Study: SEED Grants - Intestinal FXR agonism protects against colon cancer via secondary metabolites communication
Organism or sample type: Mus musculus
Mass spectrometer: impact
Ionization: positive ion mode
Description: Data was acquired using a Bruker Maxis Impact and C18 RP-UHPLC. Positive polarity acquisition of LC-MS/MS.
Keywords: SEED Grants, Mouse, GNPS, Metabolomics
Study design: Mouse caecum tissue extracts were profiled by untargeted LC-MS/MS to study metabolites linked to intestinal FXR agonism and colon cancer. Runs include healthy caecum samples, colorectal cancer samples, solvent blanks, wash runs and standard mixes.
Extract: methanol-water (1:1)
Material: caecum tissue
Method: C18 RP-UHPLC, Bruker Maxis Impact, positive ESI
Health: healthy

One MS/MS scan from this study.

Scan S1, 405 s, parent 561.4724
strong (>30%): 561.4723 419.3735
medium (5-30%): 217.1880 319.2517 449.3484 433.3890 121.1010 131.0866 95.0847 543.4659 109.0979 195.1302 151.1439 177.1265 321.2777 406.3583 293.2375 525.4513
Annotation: Precursor loses 2 H2O to 525.4513. By mass alone: 131.0866 C10H11+, 121.1010 C9H13+.
